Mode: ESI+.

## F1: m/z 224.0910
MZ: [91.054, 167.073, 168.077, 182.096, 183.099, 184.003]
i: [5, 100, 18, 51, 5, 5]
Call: Tentative composition C11H14NO4+. Some main peaks are unassigned, so the spectrum may be mixed. RT = 114 s

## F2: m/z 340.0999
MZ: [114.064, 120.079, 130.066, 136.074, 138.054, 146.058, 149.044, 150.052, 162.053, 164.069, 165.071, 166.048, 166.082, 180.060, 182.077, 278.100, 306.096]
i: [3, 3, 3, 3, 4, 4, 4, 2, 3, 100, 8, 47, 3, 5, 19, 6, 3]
label: [null, null, null, null, null, null, null, null, null, "C9H10NO2+ loss of C6H8O6", null, null, null, null, null, "C14H16NO5+ loss of CH2O3", null]
Call: Tentative composition C15H18NO8+. Estimated probability 0.53. RT = 36 s

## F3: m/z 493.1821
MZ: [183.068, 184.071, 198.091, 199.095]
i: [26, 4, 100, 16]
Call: Formula candidates: C23H29N2O10+ (92% of fragment height). RT = 130 s

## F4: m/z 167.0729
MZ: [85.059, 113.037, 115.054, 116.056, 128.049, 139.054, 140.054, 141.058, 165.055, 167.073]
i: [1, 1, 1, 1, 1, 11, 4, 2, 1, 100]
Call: Probably not a sample metabolite as such: calcium adduct ion, CaC6H13N3+. Estimated probability 0.58. RT = 125 s

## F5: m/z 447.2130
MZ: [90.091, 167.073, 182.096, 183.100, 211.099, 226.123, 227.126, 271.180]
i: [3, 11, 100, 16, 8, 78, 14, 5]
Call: Formula candidates: C23H31N2O7+ (95% of fragment height). RT = 117 s

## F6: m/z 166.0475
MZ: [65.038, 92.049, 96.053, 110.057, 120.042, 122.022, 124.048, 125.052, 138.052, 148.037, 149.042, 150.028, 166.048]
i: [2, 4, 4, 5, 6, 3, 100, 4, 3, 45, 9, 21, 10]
label: [null, "C6H6N+ loss of H3NaO3", null, "C4H9NNaO+ loss of C2O2", "C5H7NNaO+ loss of CH2O2", null, null, null, null, "C6H7NNaO2+ loss of H2O", null, null, "precursor"]
Call: Tentative composition C6H9NNaO3+. Estimated probability 0.53. RT = 25 s

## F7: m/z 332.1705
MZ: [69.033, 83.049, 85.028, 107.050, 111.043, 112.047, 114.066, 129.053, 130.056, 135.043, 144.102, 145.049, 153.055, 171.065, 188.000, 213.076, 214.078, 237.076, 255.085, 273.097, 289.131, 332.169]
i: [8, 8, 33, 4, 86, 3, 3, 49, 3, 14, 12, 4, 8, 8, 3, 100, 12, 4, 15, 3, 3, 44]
label: ["C4H5O+", "C5H7O+", "C4H5O2+", null, "C6H7O2+", null, null, "C6H9O3+", null, "C8H7O2+ loss of C7H19NO5", "C7H14NO2+ loss of C8H12O5", null, "C8H9O3+ loss of C7H17NO4", "C8H11O4+ loss of C7H15NO3", null, "C10H13O5+ loss of C5H13NO2", null, null, "C12H15O6+ loss of C3H11NO", null, null, "precursor"]
Call: Likely the lipid CAR 8:2;O3 (C15H25NO7, [M+H]+). Estimated probability 0.73. RT = 74 s

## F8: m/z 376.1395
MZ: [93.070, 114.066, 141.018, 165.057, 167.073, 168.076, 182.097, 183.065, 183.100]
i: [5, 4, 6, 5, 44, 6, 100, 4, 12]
label: ["C7H9+", null, "C6H5O4+", null, "C12H9N+•", null, "C13H12N+ loss of C6H10O7", null, null]
Call: Tentative composition C19H22NO7+. Estimated probability 0.74. RT = 133 s

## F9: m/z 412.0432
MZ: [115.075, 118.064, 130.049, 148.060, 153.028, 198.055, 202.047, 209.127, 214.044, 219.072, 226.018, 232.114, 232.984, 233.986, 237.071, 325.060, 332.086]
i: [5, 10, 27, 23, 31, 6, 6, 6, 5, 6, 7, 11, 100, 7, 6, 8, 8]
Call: Small ions: 130.049 C5H8NO3+, 118.064 C8H8N+. RT = 105 s

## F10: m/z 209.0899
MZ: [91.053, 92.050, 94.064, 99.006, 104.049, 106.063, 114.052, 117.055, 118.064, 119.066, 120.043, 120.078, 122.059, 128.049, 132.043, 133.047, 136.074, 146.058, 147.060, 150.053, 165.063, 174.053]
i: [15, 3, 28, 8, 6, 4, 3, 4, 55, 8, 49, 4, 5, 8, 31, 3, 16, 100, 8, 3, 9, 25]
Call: Losses from the precursor: H2O + NH3 to 174.053. Small ions: 104.049 C7H6N+. RT = 33 s

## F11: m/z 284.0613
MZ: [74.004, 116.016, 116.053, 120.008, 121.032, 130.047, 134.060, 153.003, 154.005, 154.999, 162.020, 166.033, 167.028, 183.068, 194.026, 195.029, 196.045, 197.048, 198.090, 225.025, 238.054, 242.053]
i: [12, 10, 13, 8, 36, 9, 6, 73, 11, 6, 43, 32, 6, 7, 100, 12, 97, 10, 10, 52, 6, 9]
label: [null, "C4H6NOS+ loss of C5H12O4S", "C5H10NS+ loss of C4H8O5S", null, "C4H9O2S+ loss of C5H9NO3S", null, "C8H8NO+ loss of CH10O4S2", "C4H9O2S2+ loss of C5H9NO3", null, "C7H7S2+ loss of C2H11NO5", null, "C8H8NOS+ loss of CH10O4S", null, "C6H15O4S+ loss of C3H3NOS", "C9H8NO2S+ loss of H10O3S", null, "C6H14NO2S2+ loss of C3H4O3", null, null, "C7H13O4S2+ loss of C2H5NO", "C8H16NO3S2+ loss of CH2O2", null]
Call: C9H18NO5S2+; most likely C9H17NO5S2 as [M+H]+. No structure assigned. This scan alone may not settle the call. Estimated probability 0.80. RT = 61 s.
Structure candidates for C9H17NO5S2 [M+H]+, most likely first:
  0.12 CC(=O)NC(CSCCCS(C)(=O)=O)C(=O)O (in silico)
  0.88 something else

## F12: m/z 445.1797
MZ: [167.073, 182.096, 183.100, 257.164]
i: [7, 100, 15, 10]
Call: Formula candidates: C23H29N2O5S+ (100% of fragment height). RT = 132 s

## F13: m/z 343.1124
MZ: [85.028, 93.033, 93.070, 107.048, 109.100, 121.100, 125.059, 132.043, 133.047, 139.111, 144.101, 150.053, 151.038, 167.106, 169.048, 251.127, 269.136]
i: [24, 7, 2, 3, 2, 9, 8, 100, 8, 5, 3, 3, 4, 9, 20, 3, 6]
label: ["C4H5O2+", "C6H5O+", null, null, null, "C9H13+", "C7H9O2+", "C8H6NO+", null, "C9H15O+", null, null, "C8H7O3+ loss of C6H12N2O5", "C10H15O2+ loss of C4H4N2O6", "C8H9O4+ loss of C6H10N2O4", null, null]
Call: C14H19N2O8+; most likely C14H15NO8 as [M+NH4]+. No structure assigned. Another ion of the same compound would help confirm this. Estimated probability 0.71. RT = 59 s

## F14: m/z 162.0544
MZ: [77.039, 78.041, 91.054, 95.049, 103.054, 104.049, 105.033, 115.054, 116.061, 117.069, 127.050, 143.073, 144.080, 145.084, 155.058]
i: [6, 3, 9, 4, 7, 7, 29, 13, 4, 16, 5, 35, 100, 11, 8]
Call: The ion is C9H8NO2+. Some main peaks are unassigned, so the spectrum may be mixed. RT = 101 s

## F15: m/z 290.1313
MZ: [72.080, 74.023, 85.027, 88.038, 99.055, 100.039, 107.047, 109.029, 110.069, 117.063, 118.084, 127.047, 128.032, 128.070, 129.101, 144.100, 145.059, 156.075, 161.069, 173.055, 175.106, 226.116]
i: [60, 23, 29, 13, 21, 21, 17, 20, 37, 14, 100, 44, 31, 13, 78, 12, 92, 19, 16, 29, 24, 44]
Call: Losses from the precursor: CH2O2 + H2O to 226.116, C6H12O6 to 110.069. Small ions: 99.055 C4H7N2O+, 74.023 C2H4NO2+, 72.080 C4H10N+. RT = 27 s

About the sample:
Organism or sample type: Homo sapiens
MS platform: maXis
This injection: clinical group: pregnant; material: urine; method: C18 RP-UHPLC, positive, Bruker maXis Impact; treatment: after probiotic supplement
Data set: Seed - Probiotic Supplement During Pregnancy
